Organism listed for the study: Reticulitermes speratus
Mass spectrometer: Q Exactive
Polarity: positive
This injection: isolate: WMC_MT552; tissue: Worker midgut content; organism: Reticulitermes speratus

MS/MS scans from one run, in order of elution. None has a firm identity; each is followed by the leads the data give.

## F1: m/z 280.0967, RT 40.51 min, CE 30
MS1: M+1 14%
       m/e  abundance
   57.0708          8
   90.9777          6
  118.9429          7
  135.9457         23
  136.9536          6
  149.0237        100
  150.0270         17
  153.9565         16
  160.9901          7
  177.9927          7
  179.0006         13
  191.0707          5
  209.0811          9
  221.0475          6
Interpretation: Formula candidates: C17H14NO3+, score 0.32. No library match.

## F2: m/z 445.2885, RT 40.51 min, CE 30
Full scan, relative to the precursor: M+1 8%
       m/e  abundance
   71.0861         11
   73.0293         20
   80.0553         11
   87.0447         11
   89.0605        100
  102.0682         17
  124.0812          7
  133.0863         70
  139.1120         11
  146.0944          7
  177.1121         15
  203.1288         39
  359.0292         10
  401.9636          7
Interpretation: No formula scored well. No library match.

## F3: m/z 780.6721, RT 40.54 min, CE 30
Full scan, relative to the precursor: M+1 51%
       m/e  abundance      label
   67.0551         28    C5H7+
   81.0706         34    C6H9+
   83.0863         30   C6H11+
   95.0861         47   C7H11+
   97.1020         19   C7H13+
  109.1018        100   C8H13+
  123.1168         16   C9H15+
  173.1180         39 C9H17O3+
  224.0996         17
  481.3872         86
  493.3884         62
  545.3820         17
  591.5320         45
  592.5439         23
Interpretation: Best ion formula, uncertain: C47H90NO7+.

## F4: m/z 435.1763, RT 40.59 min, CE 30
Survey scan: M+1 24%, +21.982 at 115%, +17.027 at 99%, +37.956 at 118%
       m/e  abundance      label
   57.0345         30   C3H5O+
   71.9640         18
   75.0447         89  C3H7O2+
   93.0556        100  C3H9O3+
  132.0448         64  C8H6NO+
  177.8915         23
Interpretation: Best ion formula, uncertain: C21H27N2O8+. (p = 0.63).
Chance of each structure for C21H26N2O8 [M+H]+: O=C(Nc1ccc(Cc2ccc(NC(=O)OCC(O)CO)cc2)cc1)OCC(O)CO (in silico): 18%; none of these: 82%

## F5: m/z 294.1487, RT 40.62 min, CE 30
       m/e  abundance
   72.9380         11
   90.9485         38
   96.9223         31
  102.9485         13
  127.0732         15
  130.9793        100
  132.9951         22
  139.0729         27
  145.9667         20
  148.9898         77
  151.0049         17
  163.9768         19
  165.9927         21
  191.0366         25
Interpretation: Likely iron adduct ion: FeC12H30O4+. This scan alone may not settle the call. (p = 0.82)

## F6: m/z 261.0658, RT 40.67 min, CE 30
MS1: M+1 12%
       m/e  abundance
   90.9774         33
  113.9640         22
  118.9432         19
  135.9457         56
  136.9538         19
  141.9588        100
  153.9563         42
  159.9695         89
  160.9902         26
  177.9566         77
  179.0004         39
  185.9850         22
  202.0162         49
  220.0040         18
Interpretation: Likely iron adduct ion: FeC9H19NO4+. (p = 0.83)

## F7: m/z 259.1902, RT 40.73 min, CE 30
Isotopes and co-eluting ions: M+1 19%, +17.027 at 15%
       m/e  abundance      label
   57.0708         28    C4H9+
  101.0602         55  C5H9O2+
  111.0446         63  C6H7O2+
  113.0600         15  C6H9O2+
  117.0225         10
  122.9254         27
  129.0551        100  C6H9O3+
  135.0335         27
  147.0653         48 C6H11O4+
  158.0497         16
  174.9857         21
  175.0646         16
  177.0801         21
  185.1183         12 C10H17O3+ (C4H10O lost)
Interpretation: Tentatively dibutyladipate, CCCCOC(=O)CCCCC(=O)OCCCC (C14H26O4, [M+H]+). Class: Fatty Acyls. (p = 0.54).
Chance of each structure for C14H26O4 [M+H]+: dibutyladipate, CCCCOC(=O)CCCCC(=O)OCCCC: 54%; Diisobutyl adipate, CC(C)COC(=O)CCCCC(=O)OCC(C)C: 19%; none of these: 27%

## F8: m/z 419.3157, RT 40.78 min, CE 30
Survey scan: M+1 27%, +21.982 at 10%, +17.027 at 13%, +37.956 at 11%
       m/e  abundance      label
   57.0708         30    C4H9+
   71.0863         76   C5H11+
   72.0503         12
   85.1019         59   C6H13+
   86.1044         13
  149.0239        100  C8H5O3+
  224.2257         14
  304.3020         14
  407.7693         16
Interpretation: Ion C26H43O4+, likely [M+H]+ of C26H42O4; structure open. Class: Benzene and substituted derivatives. (p = 0.96).
Chance of each structure for C26H42O4 [M+H]+: Diisononyl phthalate, CC(C)CCCCCCOC(=O)c1ccccc1C(=O)OCCCCCCC(C)C: 30%; Bis(3,5,5-trimethylhexyl) phthalate, CC(CCOC(=O)c1ccccc1C(=O)OCCC(C)CC(C)(C)C)CC(C)(C)C: 5%; bis(2,4-dimethylheptyl) benzene-1,2-dicarboxylate, CCCC(C)CC(C)COC(=O)c1ccccc1C(=O)OCC(C)CC(C)CCC: 3%; none of these: 62%

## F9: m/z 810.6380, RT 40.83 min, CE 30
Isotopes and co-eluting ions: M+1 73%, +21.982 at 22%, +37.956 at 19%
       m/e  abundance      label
   57.0706         11    C4H9+
   69.0704         26    C5H9+
   81.0703         20    C6H9+
   83.0863         20   C6H11+
   95.0862         29   C7H11+
   97.1019         19   C7H13+
  105.0703         13    C8H9+
  109.1017         18   C8H13+
  123.1165         11   C9H15+
  215.8797         12
  320.3311         22
  393.3367        100 C25H45O3+
  394.3414         15
  418.3073         23
Interpretation: Best ion formula, uncertain: C47H89NO7P+. Class: Glycerophospholipids. (p = 0.86)

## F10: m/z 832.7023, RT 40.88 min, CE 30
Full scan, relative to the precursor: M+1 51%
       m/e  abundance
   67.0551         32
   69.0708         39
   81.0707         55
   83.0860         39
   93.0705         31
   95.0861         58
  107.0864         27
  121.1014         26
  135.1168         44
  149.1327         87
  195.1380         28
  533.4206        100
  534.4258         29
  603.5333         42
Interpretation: No formula scored well. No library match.

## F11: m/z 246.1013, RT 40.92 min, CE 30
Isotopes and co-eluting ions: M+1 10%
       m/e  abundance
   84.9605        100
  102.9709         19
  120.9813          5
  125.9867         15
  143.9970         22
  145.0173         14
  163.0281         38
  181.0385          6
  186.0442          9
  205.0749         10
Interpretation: Likely calcium adduct ion: CaC9H20NO4+. (p = 0.85)

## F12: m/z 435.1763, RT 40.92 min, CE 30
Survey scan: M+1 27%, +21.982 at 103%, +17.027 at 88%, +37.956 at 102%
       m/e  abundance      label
   57.0344         52   C3H5O+
   75.0448         92  C3H7O2+
   76.0612         23
   93.0550         83  C3H9O3+
  106.0658         36   C7H8N+
  132.0447        100  C8H6NO+
  150.0551         36 C8H8NO2+
  156.1397         25 C9H18NO+
  168.1427         27
  225.1005         40 C11H15NO4+•
Interpretation: Best ion formula, uncertain: C21H27N2O8+. (p = 0.63).
Chance of each structure for C21H26N2O8 [M+H]+: O=C(Nc1ccc(Cc2ccc(NC(=O)OCC(O)CO)cc2)cc1)OCC(O)CO (in silico): 18%; none of these: 82%

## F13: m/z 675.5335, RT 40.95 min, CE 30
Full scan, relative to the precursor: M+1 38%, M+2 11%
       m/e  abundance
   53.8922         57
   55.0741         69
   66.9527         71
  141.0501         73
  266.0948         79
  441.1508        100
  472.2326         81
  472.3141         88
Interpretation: Best ion formula, uncertain: C40H76KO5+. Another ion of the same compound would help confirm this. Much of the strong signal is not assigned to this ion.

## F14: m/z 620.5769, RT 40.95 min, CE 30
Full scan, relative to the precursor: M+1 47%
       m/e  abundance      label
   55.0187         48   C3H3O+
   57.0708         34    C4H9+
   69.0705         31    C5H9+
   81.0708        100    C6H9+
   95.0860         60   C7H11+
  105.0012         33
  107.0862         40   C8H11+
  109.1021         47   C8H13+
  120.9779        100
  121.1015         44   C9H13+
  123.1174         53   C9H15+
  135.1171         26  C10H15+
  149.1332         53  C11H17+
  174.9886         26
Interpretation: Best ion formula, uncertain: C43H74NO+. This scan alone may not settle the call. (p = 0.75)

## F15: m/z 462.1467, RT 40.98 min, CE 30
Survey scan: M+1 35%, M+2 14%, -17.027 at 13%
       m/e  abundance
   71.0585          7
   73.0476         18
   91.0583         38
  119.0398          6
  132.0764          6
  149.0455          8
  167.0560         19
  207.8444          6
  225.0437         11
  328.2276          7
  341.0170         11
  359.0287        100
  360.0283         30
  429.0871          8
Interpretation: Reads as siloxane background ion. (p = 0.95)
